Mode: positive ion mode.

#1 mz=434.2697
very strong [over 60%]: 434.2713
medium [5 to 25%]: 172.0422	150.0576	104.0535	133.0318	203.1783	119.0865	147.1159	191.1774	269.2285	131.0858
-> A weak lead: FA 18:2 amide of methionine, C23H41NO3S, [M+Na]+. Retention time: 495 s.
Peaks: 104.0535 = C4H10NS+ | 131.0858 = C10H11+ | 133.0318 = C5H9O2S+ | 147.1159 = C11H15+ | 150.0576 = C5H12NO2S+ | 172.0422 = C7H10NO2S+ | 203.1783 = C15H23+ | 269.2285 = C17H33S+ | 434.2713 = C23H41NNaO3S+ (precursor)

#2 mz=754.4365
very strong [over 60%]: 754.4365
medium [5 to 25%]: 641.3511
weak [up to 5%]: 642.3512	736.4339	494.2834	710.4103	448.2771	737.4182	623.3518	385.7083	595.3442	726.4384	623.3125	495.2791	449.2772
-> Ion formula probably C38H61N5NaO9+. Retention time: 438 s.
Chance of each structure for C38H61N5O9 [M+Na]+: Serratiomycin, CCCCCCCC1CC(=O)NC(CC(C)C)C(=O)NC(CO)C(=O)NC(C(C)O)C(=O)NC(Cc2ccccc2)C(=O)NC(C(C)CC)C(=O)O1 13% | something else 87%
Peaks: 595.3442 = C31H48N4NaO6+ | 726.4384 = C37H61N5NaO8+ | 754.4365 = C38H61N5NaO9+ (precursor)

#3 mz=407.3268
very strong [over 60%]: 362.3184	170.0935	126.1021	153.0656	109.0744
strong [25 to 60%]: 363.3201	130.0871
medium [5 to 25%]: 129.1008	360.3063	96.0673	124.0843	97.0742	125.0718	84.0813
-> Small ions: 126.1021 C6H12N3+, 84.0813 C5H10N+. No formula scored well. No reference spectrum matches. Retention time: 381 s.

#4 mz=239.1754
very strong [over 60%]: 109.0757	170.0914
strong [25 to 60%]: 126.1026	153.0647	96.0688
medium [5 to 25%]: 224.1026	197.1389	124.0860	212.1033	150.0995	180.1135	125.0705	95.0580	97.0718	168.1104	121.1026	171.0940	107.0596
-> Ion formula probably C13H23N2O2+. Retention time: 378 s.

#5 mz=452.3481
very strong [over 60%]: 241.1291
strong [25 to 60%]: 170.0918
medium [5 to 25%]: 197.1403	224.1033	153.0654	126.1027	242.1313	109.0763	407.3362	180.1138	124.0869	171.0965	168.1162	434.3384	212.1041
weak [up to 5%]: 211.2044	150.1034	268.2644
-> Likely formula C25H45N3O4 ([M+H]+, ion C25H46N3O4+). Likely class: Carboxylic acids and derivatives. A better scan would help confirm this. Retention time: 365 s.
Chance of each structure for C25H45N3O4 [M+H]+: CCCCCCC(O)CCCCCCCCCCC(=O)NC(Cc1cncn1C)C(=O)O (in silico) 12% | CCCCCCCCCCCCCCCC(O)CC(=O)NC(Cc1cncn1C)C(=O)O (in silico) 7% | something else 81%
Peaks: 109.0763 = C6H9N2+ | 124.0869 = C6H10N3+ | 126.1027 = C6H12N3+ | 153.0654 = C7H9N2O2+ | 170.0918 = C7H12N3O2+ | 180.1138 = C9H14N3O+ | 211.2044 = C14H27O+ | 224.1033 = C10H14N3O3+ | 241.1291 = C12H19NO4+• | 434.3384 = C25H44N3O3+

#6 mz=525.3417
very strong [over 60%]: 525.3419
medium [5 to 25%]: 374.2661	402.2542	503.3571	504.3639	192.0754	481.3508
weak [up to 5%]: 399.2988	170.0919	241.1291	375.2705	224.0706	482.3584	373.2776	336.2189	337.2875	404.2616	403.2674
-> Likely formula C28H46N4O4 ([M+Na]+, ion C28H46N4NaO4+). This ion alone may not settle the call. Retention time: 391 s.
Peaks: 170.0919 = C7H12N3O2+ | 224.0706 = C14H10NO2+ | 241.1291 = C10H17N4O3+ | 373.2776 = C16H38N4NaO4+ | 374.2661 = C21H37NNaO3+ | 402.2542 = C26H32N3O+ | 481.3508 = C27H46N4NaO2+ | 525.3419 = C28H46N4NaO4+ (precursor)

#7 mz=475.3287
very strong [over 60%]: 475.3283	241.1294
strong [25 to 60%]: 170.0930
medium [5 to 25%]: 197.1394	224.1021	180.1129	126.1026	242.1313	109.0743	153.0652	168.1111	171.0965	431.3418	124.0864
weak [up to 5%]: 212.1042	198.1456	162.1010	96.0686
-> Ion formula probably C26H43N4O4+. Retention time: 361 s.
Chance of each structure for C26H42N4O4 [M+H]+: CCCC=CCC=CCCCCCCCC(=O)NCCC(=O)NC(Cc1cncn1C)C(=O)O (in silico) 20% | something else 80%
Peaks: 124.0864 = C6H10N3+ | 126.1026 = C6H12N3+ | 153.0652 = C7H9N2O2+ | 170.0930 = C7H12N3O2+ | 180.1129 = C9H14N3O+ | 197.1394 = C9H17N4O+ | 224.1021 = C10H14N3O3+ | 241.1294 = C10H17N4O3+ | 475.3283 = C26H43N4O4+ (precursor)

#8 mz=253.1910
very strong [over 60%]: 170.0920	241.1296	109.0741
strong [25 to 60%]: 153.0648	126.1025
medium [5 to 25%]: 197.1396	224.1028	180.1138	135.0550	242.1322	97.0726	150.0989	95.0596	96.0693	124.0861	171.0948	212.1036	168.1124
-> Small ions: 95.0596 C5H7N2+. No formula scored well. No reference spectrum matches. Retention time: 412 s.

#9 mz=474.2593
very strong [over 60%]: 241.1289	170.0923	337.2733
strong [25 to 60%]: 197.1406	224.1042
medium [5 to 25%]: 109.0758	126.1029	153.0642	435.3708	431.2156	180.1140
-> The ion is C21H42NNaO7P+. A better scan would help confirm this. Retention time: 400 s.

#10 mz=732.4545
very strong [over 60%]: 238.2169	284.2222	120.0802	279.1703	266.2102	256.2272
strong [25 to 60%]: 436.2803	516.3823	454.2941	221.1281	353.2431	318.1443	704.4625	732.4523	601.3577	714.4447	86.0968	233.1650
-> Tentatively Serratiomycin, CCCCCCCC1CC(=O)NC(CC(C)C)C(=O)NC(CO)C(=O)NC(C(C)O)C(=O)NC(Cc2ccccc2)C(=O)NC(C(C)CC)C(=O)O1 or a related isomer (C38H61N5O9, [M+H]+). Retention time: 438 s.
Chance of each structure for C38H61N5O9 [M+H]+: Serratiomycin, CCCCCCCC1CC(=O)NC(CC(C)C)C(=O)NC(CO)C(=O)NC(C(C)O)C(=O)NC(Cc2ccccc2)C(=O)NC(C(C)CC)C(=O)O1 40% | CCCCCCCC1CC(=O)NC(CC(C)C)C(=O)NC(CO)C(=O)NC(C(C)O)C(=O)NC(Cc2ccccc2)C(=O)NC(CC(C)C)C(=O)O1 22% | CCCCCCCC(O)CC(=O)N1C(=O)C(C(C)CC)NC(=O)C(Cc2ccccc2)NC(=O)C(C(C)O)NC(=O)C(CO)NC(=O)C1CC(C)C 8% | something else 30%
Peaks: 86.0968 = C5H12N+ | 120.0802 = C8H10N+ | 221.1281 = C12H17N2O2+ | 233.1650 = C14H21N2O+ | 238.2169 = C15H28NO+ | 256.2272 = C15H30NO2+ | 266.2102 = C16H28NO2+ | 279.1703 = C15H23N2O3+ | 284.2222 = C16H30NO3+ | 318.1443 = C16H20N3O4+ | 353.2431 = C19H33N2O4+ | 436.2803 = C23H38N3O5+ | 454.2941 = C28H40NO4+ | 516.3823 = C35H50NO2+ | 601.3577 = C32H49N4O7+ | 714.4447 = C38H60N5O8+ | 732.4523 = C38H62N5O9+ (precursor)

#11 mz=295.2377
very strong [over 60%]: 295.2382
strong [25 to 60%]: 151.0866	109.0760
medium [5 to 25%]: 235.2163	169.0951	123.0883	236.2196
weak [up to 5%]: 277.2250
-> Precursor loses C2H4O2 to 235.2163. Candidate ion formulas, none certain: C17H31N2O2+ (score 0.87, explains 64%). If right, neutral C17H30N2O2, [M+H]+. If C17H31N2O2+: fragment formulas: 235.2163 C15H27N2+, 151.0866 C8H11N2O+, 109.0760 C6H9N2+. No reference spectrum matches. Retention time: 371 s.

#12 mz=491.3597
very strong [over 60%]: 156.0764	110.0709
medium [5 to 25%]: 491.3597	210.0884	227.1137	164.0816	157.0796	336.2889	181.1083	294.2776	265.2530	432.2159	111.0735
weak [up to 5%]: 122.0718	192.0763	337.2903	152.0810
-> A weak lead: FA 18:1 amide of carnosine, C27H46N4O4, [M+H]+. Retention time: 410 s.
Peaks: 110.0709 = C5H8N3+ | 156.0764 = C6H10N3O2+ | 164.0816 = C8H10N3O+ | 181.1083 = C8H13N4O+ | 210.0884 = C11H14O4+• | 227.1137 = C9H15N4O3+ | 265.2530 = C18H33O+ | 294.2776 = C19H36NO+ | 336.2889 = C21H38NO2+ | 491.3597 = C27H47N4O4+ (precursor)

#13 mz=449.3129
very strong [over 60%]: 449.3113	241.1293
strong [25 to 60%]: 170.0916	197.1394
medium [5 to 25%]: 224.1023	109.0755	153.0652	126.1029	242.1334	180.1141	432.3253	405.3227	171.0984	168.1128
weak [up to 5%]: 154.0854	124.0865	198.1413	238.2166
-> Small ions: 170.0916 C7H12N3O2+, 109.0755 C6H9N2+. Candidate ion formulas, none certain: C24H41N4O4+ (score 0.50, explains 82%). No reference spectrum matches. Retention time: 344 s.

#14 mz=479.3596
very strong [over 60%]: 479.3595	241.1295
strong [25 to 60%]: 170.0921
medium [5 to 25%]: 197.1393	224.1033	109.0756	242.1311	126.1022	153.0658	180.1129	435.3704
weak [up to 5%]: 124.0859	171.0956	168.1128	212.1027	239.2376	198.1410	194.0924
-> Likely CCCCCCCCCCCCCCCC(=O)NCCC(=O)NC(Cc1cncn1C)C(=O)O or a close isomer (C26H46N4O4, [M+H]+). Likely class: Carboxylic acids and derivatives. Retention time: 402 s.
Chance of each structure for C26H46N4O4 [M+H]+: CCCCCCCCCCCCCCCC(=O)NCCC(=O)NC(Cc1cncn1C)C(=O)O 77% | something else 23%
Peaks: 109.0756 = C6H9N2+ | 124.0859 = C6H10N3+ | 126.1022 = C6H12N3+ | 153.0658 = C7H9N2O2+ | 168.1128 = C8H14N3O+ | 170.0921 = C7H12N3O2+ | 180.1129 = C9H14N3O+ | 197.1393 = C9H17N4O+ | 224.1033 = C10H14N3O3+ | 241.1295 = C10H17N4O3+ | 435.3704 = C25H47N4O2+ | 479.3595 = C26H47N4O4+ (precursor)

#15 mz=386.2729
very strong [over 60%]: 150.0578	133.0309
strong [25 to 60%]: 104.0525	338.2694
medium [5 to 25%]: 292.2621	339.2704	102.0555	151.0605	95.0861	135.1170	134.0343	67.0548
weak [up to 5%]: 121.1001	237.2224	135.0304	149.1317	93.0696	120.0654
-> Probably FA 16:1 amide of methionine, C21H39NO3S, as [M+H]+. Retention time: 482 s.
Peaks: 67.0548 = C5H7+ | 95.0861 = C7H11+ | 102.0555 = C4H8NO2+ | 104.0525 = C4H10NS+ | 121.1001 = C9H13+ | 133.0309 = C5H9O2S+ | 135.1170 = C10H15+ | 150.0578 = C5H12NO2S+ | 292.2621 = C19H34NO+ | 338.2694 = C20H36NO3+

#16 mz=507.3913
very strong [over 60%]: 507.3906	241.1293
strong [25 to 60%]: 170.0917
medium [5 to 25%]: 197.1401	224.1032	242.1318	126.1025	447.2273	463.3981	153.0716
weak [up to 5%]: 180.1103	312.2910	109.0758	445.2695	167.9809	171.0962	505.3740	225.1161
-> Likely CCCCCCCCCCCCCCCCCC(=O)NCCC(=O)NC(Cc1cncn1C)C(=O)O or a close isomer (C28H50N4O4, [M+H]+). Likely class: Carboxylic acids and derivatives. Retention time: 437 s.
Chance of each structure for C28H50N4O4 [M+H]+: CCCCCCCCCCCCCCCCCC(=O)NCCC(=O)NC(Cc1cncn1C)C(=O)O 76% | something else 24%
Peaks: 109.0758 = C6H9N2+ | 126.1025 = C6H12N3+ | 170.0917 = C7H12N3O2+ | 197.1401 = C9H17N4O+ | 224.1032 = C10H14N3O3+ | 241.1293 = C10H17N4O3+ | 312.2910 = C19H38NO2+ | 463.3981 = C27H51N4O2+ | 507.3906 = C28H51N4O4+ (precursor)

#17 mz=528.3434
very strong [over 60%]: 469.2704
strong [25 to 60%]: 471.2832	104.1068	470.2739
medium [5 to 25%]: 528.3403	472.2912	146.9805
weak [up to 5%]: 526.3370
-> Probably LPC O-18:2, C26H52NO6P, as [M+Na]+. Retention time: 441 s.
Peaks: 104.1068 = C5H14NO+ | 469.2704 = C23H43NaO6P+ | 471.2832 = C23H45NaO6P+

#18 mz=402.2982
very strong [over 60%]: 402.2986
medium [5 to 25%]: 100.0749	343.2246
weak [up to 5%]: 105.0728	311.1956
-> Ion formula probably C23H41NNaO3+. Retention time: 473 s.
Peaks: 100.0749 = C5H10NO+ | 343.2246 = C20H32NaO3+ | 402.2986 = C23H41NNaO3+ (precursor)

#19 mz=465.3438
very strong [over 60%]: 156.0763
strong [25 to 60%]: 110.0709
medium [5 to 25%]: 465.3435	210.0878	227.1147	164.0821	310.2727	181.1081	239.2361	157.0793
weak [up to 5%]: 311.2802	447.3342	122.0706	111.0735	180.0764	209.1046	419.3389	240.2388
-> Tentatively CCCCCCCCCCCCCCCC(=O)NCCC(=O)NC(Cc1cnc[nH]1)C(=O)O or a related isomer (C25H44N4O4, [M+H]+). Retention time: 399 s.
Chance of each structure for C25H44N4O4 [M+H]+: CCCCCCCCCCCCCCCC(=O)NCCC(=O)NC(Cc1cnc[nH]1)C(=O)O 68% | something else 32%
Peaks: 110.0709 = C5H8N3+ | 156.0763 = C6H10N3O2+ | 164.0821 = C8H10N3O+ | 181.1081 = C8H13N4O+ | 210.0878 = C9H12N3O3+ | 239.2361 = C16H31O+ | 310.2727 = C19H36NO2+ | 465.3435 = C25H45N4O4+ (precursor)

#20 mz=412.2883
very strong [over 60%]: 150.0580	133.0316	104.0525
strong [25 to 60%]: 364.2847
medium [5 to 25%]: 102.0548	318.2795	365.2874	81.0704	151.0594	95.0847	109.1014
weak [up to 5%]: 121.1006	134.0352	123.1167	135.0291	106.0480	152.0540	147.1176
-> A weak lead: FA 18:2 amide of methionine, C23H41NO3S, [M+H]+. Retention time: 495 s.
Peaks: 81.0704 = C6H9+ | 95.0847 = C7H11+ | 102.0548 = C4H8NO2+ | 104.0525 = C4H10NS+ | 109.1014 = C8H13+ | 121.1006 = C9H13+ | 133.0316 = C5H9O2S+ | 150.0580 = C5H12NO2S+ | 318.2795 = C21H36NO+ | 364.2847 = C22H38NO3+

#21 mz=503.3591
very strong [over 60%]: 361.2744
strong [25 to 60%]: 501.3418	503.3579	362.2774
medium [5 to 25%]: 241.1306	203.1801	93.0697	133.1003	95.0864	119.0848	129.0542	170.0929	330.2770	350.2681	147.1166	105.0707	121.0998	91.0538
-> Likely formula C28H46N4O4 ([M+H]+, ion C28H47N4O4+). A better scan would help confirm this. Retention time: 401 s.
Chance of each structure for C28H46N4O4 [M+H]+: CCCCCC=CCC=CCCCCCCCC(=O)NCCC(=O)NC(Cc1cncn1C)C(=O)O (in silico) 16% | something else 84%
Peaks: 91.0538 = C7H7+ | 93.0697 = C7H9+ | 95.0864 = C7H11+ | 119.0848 = C9H11+ | 129.0542 = C6H9O3+ | 133.1003 = C10H13+ | 147.1166 = C11H15+ | 170.0929 = C7H12N3O2+ | 203.1801 = C15H23+ | 241.1306 = C12H19NO4+• | 350.2681 = C21H36NO3+ | 361.2744 = C23H37O3+ | 503.3579 = C28H47N4O4+ (precursor)

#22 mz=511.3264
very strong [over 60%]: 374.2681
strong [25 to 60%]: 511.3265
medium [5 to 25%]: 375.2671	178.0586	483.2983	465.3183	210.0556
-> Likely formula C27H44N4O4 ([M+Na]+, ion C27H44N4NaO4+). Likely class: Carboxylic acids and derivatives. This ion alone may not settle the call. Retention time: 389 s.
Peaks: 178.0586 = C6H9N3NaO2+ | 210.0556 = C13H8NO2+ | 375.2671 = C25H36NaO+ | 465.3183 = C26H42N4NaO2+ | 511.3265 = C27H44N4NaO4+ (precursor)

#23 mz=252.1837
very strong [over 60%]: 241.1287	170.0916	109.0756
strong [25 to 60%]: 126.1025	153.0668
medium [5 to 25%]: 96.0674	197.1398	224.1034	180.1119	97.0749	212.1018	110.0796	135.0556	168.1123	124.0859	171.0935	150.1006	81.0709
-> No formula scored well. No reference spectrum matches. Retention time: 391 s.

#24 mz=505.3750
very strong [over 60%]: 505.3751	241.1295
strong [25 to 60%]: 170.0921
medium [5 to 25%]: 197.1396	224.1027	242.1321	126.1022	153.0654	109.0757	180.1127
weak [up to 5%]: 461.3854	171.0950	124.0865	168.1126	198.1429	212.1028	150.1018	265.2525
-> Tentatively CCCCCCCCC=CCCCCCCCC(=O)NCCC(=O)NC(Cc1cncn1C)C(=O)O or a related isomer (C28H48N4O4, [M+H]+). Likely class: Carboxylic acids and derivatives. Retention time: 412 s.
Chance of each structure for C28H48N4O4 [M+H]+: CCCCCCCCC=CCCCCCCCC(=O)NCCC(=O)NC(Cc1cncn1C)C(=O)O 69% | something else 31%
Peaks: 109.0757 = C6H9N2+ | 124.0865 = C6H10N3+ | 126.1022 = C6H12N3+ | 153.0654 = C7H9N2O2+ | 170.0921 = C7H12N3O2+ | 180.1127 = C9H14N3O+ | 197.1396 = C9H17N4O+ | 224.1027 = C10H14N3O3+ | 241.1295 = C10H17N4O3+ | 461.3854 = C27H49N4O2+ | 505.3751 = C28H49N4O4+ (precursor)

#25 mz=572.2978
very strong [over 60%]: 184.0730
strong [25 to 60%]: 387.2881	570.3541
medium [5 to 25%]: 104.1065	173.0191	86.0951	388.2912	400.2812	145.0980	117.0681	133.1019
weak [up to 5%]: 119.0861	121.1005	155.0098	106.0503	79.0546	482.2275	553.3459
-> A weak lead: LPS 22:5, C28H46NO9P, [M+H]+. Retention time: 419 s.
Peaks: 79.0546 = C6H7+ | 104.1065 = C5H14NO+ | 106.0503 = C3H8NO3+ | 119.0861 = C9H11+ | 121.1005 = C9H13+ | 133.1019 = C10H13+ | 155.0098 = C3H8O5P+ | 184.0730 = C5H15NO4P+ | 387.2881 = C25H39O3+ | 482.2275 = C24H37NO7P+

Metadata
Source given for the study: food metagenome
Mass spectrometer: maXis
Preparation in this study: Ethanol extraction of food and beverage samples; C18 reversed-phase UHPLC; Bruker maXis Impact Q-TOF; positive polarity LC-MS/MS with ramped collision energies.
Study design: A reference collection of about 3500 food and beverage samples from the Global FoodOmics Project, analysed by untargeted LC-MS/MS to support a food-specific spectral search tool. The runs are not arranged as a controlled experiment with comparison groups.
Extract: ethanol
Material: food and beverage
Method: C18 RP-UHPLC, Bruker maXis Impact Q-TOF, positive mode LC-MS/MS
Data set: Global Foodomics dataset 3500
Repository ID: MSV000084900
